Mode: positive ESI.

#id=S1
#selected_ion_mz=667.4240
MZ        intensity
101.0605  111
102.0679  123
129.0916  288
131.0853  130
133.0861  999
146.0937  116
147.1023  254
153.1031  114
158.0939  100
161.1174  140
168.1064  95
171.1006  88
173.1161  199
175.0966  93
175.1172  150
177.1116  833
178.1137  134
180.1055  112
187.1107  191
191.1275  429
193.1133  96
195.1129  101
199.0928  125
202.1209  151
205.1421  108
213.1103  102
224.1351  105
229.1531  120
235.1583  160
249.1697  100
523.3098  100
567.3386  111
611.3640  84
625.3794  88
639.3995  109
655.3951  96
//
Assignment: Low-mass fragments fit 161.1174 C8H17O3+, 153.1031 C8H13N2O+, 147.1023 C7H15O3+, 133.0861 C6H13O3+, 131.0853 C10H11+, 129.0916 C7H13O2+, 101.0605 C5H9O2+. Often a marker: 133.0861 (polyethylene glycol unit); isomers are possible. Eluted at 7.4 min.

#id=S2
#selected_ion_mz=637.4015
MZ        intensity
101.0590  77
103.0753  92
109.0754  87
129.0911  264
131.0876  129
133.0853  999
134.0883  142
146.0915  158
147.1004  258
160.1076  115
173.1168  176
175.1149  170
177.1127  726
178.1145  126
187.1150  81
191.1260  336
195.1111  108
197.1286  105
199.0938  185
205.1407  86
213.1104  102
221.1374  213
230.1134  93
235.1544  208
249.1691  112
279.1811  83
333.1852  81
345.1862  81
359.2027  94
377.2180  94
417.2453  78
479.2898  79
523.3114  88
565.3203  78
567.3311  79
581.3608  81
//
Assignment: Low-mass fragments fit 146.0915 C5H12N3O2+, 129.0911 C7H13O2+, 109.0754 C6H9N2+. Eluted at 7.4 min.

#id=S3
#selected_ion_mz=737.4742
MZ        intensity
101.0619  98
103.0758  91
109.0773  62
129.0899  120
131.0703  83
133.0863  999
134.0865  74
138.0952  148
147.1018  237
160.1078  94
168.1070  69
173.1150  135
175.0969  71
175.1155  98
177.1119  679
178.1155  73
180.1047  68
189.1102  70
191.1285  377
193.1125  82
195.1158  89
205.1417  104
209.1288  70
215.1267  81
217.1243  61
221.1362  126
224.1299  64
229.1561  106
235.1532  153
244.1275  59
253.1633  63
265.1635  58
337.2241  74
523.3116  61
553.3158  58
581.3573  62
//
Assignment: Low-mass fragments fit 147.1018 C7H15O3+, 133.0863 C6H13O3+, 103.0758 C5H11O2+. Often a marker: 133.0863 (polyethylene glycol unit); isomers are possible. Eluted at 7.4 min.

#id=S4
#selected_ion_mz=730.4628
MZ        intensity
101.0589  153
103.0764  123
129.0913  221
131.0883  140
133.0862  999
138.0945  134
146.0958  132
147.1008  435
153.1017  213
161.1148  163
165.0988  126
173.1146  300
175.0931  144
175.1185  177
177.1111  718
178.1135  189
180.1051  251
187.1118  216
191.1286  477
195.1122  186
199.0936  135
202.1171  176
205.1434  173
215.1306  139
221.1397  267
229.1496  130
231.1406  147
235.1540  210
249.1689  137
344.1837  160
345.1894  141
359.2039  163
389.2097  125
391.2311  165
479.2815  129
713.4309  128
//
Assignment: Low-mass fragments fit 146.0958 C10H12N+, 133.0862 C6H13O3+, 129.0913 C7H13O2+. Often a marker: 133.0862 (polyethylene glycol unit); isomers are possible. Eluted at 7.4 min.

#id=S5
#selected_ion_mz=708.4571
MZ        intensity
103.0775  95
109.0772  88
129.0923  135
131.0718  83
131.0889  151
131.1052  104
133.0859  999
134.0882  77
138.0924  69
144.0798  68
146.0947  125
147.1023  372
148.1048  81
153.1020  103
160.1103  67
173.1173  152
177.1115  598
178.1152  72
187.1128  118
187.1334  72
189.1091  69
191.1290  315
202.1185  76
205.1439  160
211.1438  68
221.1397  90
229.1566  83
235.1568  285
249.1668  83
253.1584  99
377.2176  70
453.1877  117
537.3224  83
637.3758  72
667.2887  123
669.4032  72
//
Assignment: Low-mass fragments fit 147.1023 C7H15O3+, 144.0798 C10H10N+. Eluted at 7.5 min.

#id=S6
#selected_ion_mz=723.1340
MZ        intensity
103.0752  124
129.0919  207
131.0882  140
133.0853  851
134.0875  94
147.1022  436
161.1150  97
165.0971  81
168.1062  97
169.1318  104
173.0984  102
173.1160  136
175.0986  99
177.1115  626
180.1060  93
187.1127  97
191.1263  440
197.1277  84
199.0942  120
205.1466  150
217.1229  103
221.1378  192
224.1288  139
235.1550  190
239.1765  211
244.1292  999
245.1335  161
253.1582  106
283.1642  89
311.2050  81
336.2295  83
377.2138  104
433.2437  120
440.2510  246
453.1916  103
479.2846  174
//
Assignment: Low-mass fragments fit 147.1022 C7H15O3+, 129.0919 C7H13O2+. Eluted at 7.5 min.

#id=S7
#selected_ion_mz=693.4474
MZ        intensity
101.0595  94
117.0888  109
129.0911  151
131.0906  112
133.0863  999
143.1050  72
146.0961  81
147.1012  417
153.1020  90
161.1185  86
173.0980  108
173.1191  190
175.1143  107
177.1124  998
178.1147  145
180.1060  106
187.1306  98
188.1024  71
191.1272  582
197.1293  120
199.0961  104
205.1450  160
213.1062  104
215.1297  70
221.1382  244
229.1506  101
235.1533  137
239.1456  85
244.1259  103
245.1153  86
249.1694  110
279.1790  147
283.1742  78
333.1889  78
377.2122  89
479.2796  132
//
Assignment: Low-mass fragments fit 146.0961 C10H12N+, 133.0863 C6H13O3+. Often a marker: 133.0863 (polyethylene glycol unit); isomers are possible. Eluted at 7.5 min.

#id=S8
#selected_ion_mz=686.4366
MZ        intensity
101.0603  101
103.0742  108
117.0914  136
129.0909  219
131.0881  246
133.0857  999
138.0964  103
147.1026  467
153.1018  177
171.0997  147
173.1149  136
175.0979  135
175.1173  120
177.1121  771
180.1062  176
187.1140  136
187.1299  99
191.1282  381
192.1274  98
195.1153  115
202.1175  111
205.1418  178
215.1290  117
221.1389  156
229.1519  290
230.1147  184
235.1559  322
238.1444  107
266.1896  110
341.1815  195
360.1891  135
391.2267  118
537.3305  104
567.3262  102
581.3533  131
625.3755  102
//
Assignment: Low-mass fragments fit 117.0914 C6H13O2+, 101.0603 C5H9O2+. Eluted at 7.5 min.

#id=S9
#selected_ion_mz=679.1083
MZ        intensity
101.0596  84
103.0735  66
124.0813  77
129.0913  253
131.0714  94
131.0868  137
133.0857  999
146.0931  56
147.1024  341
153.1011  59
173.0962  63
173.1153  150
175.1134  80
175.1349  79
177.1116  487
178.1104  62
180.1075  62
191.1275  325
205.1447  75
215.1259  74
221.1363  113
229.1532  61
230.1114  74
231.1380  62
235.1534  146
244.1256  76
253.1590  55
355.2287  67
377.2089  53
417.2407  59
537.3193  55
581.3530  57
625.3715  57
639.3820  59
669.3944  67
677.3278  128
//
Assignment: Low-mass fragments fit 147.1024 C7H15O3+, 129.0913 C7H13O2+. Eluted at 7.5 min.

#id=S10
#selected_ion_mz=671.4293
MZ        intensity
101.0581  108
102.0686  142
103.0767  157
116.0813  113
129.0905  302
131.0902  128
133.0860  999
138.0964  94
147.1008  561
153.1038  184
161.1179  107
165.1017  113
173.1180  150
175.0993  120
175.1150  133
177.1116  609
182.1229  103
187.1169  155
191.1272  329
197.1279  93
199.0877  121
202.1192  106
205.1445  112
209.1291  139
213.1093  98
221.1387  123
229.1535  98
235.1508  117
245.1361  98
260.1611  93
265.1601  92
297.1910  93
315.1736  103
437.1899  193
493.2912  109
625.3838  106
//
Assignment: Low-mass fragments fit 161.1179 C8H17O3+, 133.0860 C6H13O3+, 116.0813 C4H10N3O+. Often a marker: 133.0860 (polyethylene glycol unit); isomers are possible. Eluted at 7.5 min.

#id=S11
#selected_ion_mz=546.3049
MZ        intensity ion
111.0460  143
116.0688  203
117.0740  90
119.0852  999       C9H11+
120.0802  202
129.0530  136
129.0851  102
132.1013  219
133.0845  426
135.0804  403       C9H11O+
136.0755  95
141.1020  116
147.0807  106       C10H11O+
147.1025  148
158.0945  101
177.1119  221
193.0961  90
199.0907  143
211.1057  423
215.1402  167
217.1297  89
229.1628  133
233.1300  212
235.1516  90
239.2107  119
244.0947  157       C11H16O6+•
245.1124  260
308.2045  108       C14H30NO6+
342.1767  111
343.1626  152       C16H25NO7+•
391.2256  91
415.2116  99        C24H31O6+ (C6H13NO2 lost)
454.1932  146
455.2007  99
455.2663  139
493.9969  88
//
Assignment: Best ion formula, uncertain: C30H44NO8+. This scan alone may not settle the call. Confidence 0.79. Eluted at 7.6 min.

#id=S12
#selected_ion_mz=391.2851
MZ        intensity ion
101.0581  54
107.0876  75
108.0871  44
109.0986  58
120.0792  42
121.0988  53
131.0811  43
133.1006  135       C10H13+
135.0795  42        C9H11O+
135.1163  59        C10H15+
137.1004  61
147.1176  61        C11H15+
149.1344  44
151.1102  38
159.1162  119       C12H15+
161.0962  37
165.1271  39
171.0202  42
173.1331  39
175.1115  65        C12H15O+
177.1268  60        C12H17O+
181.1262  37
185.1322  43        C14H17+
186.1381  40
191.1438  113       C13H19O+
199.1461  61
213.1602  43
215.1440  44        C15H19O+ (C9H20O3 lost)
219.1401  38
233.1494  40
235.1665  72
337.2533  42        C24H33O+ (3 H2O lost)
355.2604  175       C24H35O2+ (2 H2O lost)
373.2733  999       C24H37O3+ (H2O lost)
374.2726  260
389.2560  45
//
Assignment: Likely formula C24H38O4 ([M+H]+, ion C24H39O4+). Confidence 0.80. Eluted at 7.7 min.

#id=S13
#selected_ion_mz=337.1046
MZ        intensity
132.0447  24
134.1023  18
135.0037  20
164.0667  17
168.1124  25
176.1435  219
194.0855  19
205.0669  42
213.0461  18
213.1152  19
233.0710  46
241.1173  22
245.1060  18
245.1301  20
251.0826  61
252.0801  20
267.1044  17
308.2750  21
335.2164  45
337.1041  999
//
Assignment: Ion formula C18H18NaO5+; adduct and structure open. Another ion of the same compound would help confirm this. Eluted at 7.9 min.

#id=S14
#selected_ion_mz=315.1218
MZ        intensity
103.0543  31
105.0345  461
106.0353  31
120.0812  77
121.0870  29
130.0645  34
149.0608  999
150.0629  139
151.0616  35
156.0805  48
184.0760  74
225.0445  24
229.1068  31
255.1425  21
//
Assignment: Ion formula C18H19O5+; adduct and structure open. This scan alone may not settle the call. Eluted at 8.0 min.

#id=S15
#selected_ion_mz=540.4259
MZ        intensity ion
102.0927  52
123.1162  142       C9H15+
128.1065  24
176.1255  42
229.1571  23
283.2629  457       C18H35O2+
284.2652  103
300.2865  40
337.1071  32
340.3204  999       C21H42NO2+
341.3236  293
366.3398  54
540.4256  144       C31H58NO6+ precursor
//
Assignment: Likely formula C31H57NO6 ([M+H]+, ion C31H58NO6+). Confidence 0.79. Eluted at 8.0 min.
Chance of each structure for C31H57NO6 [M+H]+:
  CCCCCCCCCCCCCCCC(=O)OCCN1C(C)(C)CC(OC(=O)CCC(=O)O)CC1(C)C (in silico) 0.23
  something else 0.77

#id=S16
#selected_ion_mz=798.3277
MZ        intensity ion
119.0869  26
169.0694  29
177.1103  32
179.1099  27
184.0744  43
211.1408  45
215.1386  28        C10H19N2O3+
220.1501  30
229.1526  133       C9H22N2NaO3+
244.1318  49
263.1362  32
335.1357  24
341.1960  27
354.1403  24
372.1492  37
388.1453  23
414.2910  23
459.1832  284
460.1837  90
464.1679  33
487.1805  36
528.2062  42
529.2038  68
539.1810  25
556.2055  93
557.1993  46
574.2066  89
575.2204  71
596.2388  30
711.2941  57
712.2969  44        C33H42N7O11+ (C2H7NaO2 lost)
713.3010  30
780.3036  33
781.3182  33
782.3171  30
798.3279  999       C35H49N7NaO13+ precursor
//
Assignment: Likely formula C35H49N7O13 ([M+Na]+, ion C35H49N7NaO13+). Another ion of the same compound would help confirm this. Confidence 0.79. Eluted at 8.0 min.

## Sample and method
Source: Cutibacterium acnes
Acquired on: maXis
Study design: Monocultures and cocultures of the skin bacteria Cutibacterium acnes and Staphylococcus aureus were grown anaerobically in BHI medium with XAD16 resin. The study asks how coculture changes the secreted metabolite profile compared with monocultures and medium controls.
Extract: methanol-water (4:1)
Treatment: monoculture
Strain: KPA171202
Setting: anaerobic
Material: culture XAD16 extract
Medium: BHI with XAD16
Method: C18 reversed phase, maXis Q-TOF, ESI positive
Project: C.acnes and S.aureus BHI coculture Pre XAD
